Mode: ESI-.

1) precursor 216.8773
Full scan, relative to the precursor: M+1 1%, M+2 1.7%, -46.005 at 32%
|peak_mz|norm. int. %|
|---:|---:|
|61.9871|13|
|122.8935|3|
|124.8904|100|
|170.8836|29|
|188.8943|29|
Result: Reads as inorganic or metal-containing ion. Retention 3.3 min. Collision energy 30.

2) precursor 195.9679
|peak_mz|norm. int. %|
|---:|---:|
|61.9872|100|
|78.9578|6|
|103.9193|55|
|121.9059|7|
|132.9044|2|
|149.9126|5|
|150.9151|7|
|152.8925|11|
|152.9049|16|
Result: Reads as inorganic or metal-containing ion. The spectrum may be mixed. Retention 3.3 min. Collision energy 30.

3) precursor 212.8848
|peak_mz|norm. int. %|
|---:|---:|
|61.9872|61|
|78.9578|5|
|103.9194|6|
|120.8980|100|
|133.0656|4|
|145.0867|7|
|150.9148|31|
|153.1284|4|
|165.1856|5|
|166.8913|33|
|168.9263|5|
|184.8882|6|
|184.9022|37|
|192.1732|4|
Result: Reads as inorganic or metal-containing ion. Retention 3.3 min. Collision energy 30.

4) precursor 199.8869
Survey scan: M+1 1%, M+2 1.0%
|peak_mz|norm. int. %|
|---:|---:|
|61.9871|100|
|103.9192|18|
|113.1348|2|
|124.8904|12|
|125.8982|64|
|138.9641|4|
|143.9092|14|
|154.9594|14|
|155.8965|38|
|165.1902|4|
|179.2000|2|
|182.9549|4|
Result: Reads as inorganic or metal-containing ion. Retention 3.4 min. Collision energy 30.

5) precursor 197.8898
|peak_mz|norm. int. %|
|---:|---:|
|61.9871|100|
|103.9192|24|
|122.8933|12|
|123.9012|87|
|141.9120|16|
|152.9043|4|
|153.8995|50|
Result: Reads as inorganic or metal-containing ion. Retention 3.4 min. Collision energy 30.

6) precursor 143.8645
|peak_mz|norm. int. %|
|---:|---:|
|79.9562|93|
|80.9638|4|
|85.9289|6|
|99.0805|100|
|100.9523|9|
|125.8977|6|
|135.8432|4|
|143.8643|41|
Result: Reads as inorganic or metal-containing ion. The spectrum may be mixed. Retention 3.4 min. Collision energy 30.

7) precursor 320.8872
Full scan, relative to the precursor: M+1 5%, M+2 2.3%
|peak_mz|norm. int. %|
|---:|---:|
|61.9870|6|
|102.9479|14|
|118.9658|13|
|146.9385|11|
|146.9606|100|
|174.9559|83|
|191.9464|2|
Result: Reads as inorganic or metal-containing ion. Retention 3.5 min. Collision energy 30.

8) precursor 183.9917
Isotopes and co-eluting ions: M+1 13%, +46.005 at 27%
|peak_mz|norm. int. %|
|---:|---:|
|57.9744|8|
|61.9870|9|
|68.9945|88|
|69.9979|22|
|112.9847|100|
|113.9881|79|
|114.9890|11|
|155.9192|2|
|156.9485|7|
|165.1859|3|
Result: Composition C3HF6O2-; not identified further. Class: Organooxygen compounds. The selected precursor is its M+1 isotope peak. Retention 3.6 min. Collision energy 30.

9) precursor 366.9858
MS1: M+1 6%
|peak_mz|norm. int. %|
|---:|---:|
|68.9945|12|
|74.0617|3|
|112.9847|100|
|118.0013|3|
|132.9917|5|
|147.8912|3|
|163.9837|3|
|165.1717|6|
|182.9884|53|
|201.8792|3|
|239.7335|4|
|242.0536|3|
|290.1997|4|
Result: Possibly a dimer of the ion at 182.9884. Ranked ion formulas (unconfirmed): C13H7ClF3O7- (56% of fragment height). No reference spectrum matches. Retention 3.6 min. Collision energy 30.

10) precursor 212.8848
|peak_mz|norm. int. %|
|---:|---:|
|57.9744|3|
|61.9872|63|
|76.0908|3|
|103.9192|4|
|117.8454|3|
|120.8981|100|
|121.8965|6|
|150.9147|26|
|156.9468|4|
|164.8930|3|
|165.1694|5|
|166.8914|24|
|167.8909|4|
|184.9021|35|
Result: Reads as inorganic or metal-containing ion. Retention 3.8 min. Collision energy 30.

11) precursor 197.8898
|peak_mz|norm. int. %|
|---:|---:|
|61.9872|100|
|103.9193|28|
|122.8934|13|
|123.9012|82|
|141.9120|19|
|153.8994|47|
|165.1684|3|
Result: Reads as inorganic or metal-containing ion. Retention 3.9 min. Collision energy 30.

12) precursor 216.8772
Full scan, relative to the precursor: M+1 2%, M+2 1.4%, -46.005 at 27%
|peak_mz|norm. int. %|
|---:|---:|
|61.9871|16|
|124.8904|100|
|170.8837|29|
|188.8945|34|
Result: Reads as inorganic or metal-containing ion. Retention 3.9 min. Collision energy 30.

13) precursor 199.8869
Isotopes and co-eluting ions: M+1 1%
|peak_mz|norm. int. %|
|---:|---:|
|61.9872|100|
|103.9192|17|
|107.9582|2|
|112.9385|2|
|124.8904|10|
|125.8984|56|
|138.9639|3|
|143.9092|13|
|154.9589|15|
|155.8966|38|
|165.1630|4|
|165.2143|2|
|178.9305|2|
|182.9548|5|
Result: Reads as inorganic or metal-containing ion. Retention 3.9 min. Collision energy 30.

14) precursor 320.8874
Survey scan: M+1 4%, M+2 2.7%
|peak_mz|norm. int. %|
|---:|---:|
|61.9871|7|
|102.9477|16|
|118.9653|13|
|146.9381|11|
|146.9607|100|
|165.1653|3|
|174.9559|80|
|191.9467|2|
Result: Reads as inorganic or metal-containing ion. Retention 3.9 min. Collision energy 30.

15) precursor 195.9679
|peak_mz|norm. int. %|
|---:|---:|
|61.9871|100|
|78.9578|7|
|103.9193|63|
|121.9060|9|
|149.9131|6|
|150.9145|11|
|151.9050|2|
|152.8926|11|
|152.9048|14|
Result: Reads as inorganic or metal-containing ion. The spectrum may be mixed. Retention 3.9 min. Collision energy 30.

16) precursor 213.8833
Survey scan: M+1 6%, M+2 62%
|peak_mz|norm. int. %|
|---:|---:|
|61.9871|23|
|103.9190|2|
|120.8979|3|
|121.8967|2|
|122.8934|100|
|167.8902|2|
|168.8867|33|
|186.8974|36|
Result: Reads as inorganic or metal-containing ion. Retention 4.3 min. Collision energy 30.

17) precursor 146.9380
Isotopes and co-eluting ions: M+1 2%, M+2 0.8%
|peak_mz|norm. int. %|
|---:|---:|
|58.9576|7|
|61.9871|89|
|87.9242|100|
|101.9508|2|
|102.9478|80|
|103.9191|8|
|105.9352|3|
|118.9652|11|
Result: Reads as inorganic or metal-containing ion. Retention 4.3 min. Collision energy 30.

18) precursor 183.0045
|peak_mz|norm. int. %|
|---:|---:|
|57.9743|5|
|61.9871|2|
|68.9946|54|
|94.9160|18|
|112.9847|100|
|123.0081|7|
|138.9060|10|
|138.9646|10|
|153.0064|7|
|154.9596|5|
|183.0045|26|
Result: Reads as inorganic or metal-containing ion. The spectrum may be mixed. Retention 4.4 min. Collision energy 30.

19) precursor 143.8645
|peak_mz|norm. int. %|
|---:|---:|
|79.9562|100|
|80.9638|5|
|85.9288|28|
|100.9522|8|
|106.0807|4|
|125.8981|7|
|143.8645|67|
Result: Reads as inorganic or metal-containing ion. The spectrum may be mixed. Retention 4.5 min. Collision energy 30.

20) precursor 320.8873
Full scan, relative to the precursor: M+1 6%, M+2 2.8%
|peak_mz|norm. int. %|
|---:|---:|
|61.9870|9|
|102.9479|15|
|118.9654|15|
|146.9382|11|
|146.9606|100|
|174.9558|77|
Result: Reads as inorganic or metal-containing ion. Retention 4.7 min. Collision energy 30.

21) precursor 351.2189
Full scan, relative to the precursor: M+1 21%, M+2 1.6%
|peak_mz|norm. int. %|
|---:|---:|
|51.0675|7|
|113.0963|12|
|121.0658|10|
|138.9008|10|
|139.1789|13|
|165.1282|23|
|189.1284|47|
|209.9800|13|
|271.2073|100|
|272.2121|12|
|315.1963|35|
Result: Composition C20H31O5-; not identified further. Retention 4.7 min. Collision energy 30.

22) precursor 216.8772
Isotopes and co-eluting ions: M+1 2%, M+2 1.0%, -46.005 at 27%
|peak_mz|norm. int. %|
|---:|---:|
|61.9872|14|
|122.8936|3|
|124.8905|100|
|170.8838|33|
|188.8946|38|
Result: Reads as inorganic or metal-containing ion. Retention 4.8 min. Collision energy 30.

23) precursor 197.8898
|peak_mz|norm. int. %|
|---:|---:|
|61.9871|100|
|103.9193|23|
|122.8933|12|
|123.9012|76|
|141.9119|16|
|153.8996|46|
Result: Reads as inorganic or metal-containing ion. Retention 4.9 min. Collision energy 30.

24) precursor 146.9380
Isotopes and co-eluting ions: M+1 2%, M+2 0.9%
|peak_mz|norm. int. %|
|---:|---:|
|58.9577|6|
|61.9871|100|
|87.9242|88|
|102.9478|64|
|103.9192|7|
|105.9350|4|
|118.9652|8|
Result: Reads as inorganic or metal-containing ion. Retention 5.1 min. Collision energy 30.

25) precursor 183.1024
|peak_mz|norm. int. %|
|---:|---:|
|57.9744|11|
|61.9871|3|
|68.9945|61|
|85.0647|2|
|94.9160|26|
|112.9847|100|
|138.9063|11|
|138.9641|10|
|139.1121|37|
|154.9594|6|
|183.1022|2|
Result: Neutral losses: CO2 to 139.1121. Formula: undetermined. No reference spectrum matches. The spectrum may be mixed. Retention 5.1 min. Collision energy 30.

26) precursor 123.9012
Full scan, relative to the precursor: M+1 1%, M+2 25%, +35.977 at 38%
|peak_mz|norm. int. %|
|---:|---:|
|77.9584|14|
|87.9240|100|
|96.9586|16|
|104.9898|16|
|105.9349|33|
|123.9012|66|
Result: Reads as inorganic or metal-containing ion. Retention 5.1 min. Collision energy 30.

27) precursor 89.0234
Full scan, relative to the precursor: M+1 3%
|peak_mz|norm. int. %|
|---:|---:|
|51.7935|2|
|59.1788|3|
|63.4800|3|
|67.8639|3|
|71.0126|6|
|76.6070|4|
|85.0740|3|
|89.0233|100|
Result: C3H5O3-; most likely C3H6O3 as [M-H]-. No structure assigned. Retention 5.2 min. Collision energy 30.

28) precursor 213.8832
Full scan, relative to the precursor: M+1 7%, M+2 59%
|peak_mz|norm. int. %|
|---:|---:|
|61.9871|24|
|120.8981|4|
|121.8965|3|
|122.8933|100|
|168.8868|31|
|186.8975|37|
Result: Reads as inorganic or metal-containing ion. Retention 5.2 min. Collision energy 30.

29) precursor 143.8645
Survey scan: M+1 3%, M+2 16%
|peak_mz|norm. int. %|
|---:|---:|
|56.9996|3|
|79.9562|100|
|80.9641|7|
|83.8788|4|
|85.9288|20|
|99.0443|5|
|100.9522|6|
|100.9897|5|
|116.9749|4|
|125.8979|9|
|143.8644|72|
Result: Reads as inorganic or metal-containing ion. Retention 5.2 min. Collision energy 30.

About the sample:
Organism: Homo sapiens
Instrument: Thermo Q Exactive Orbitrap
Sample metadata: treatment: normoxia (control); time: 24 h; strain: 5637 bladder cancer cell line; material: cultured cells; method: negative mode, reversed phase; chromatography: Reversed phase; Acquity UPLC HSS T3 (150 x 2.1mm,1.8um)
Project: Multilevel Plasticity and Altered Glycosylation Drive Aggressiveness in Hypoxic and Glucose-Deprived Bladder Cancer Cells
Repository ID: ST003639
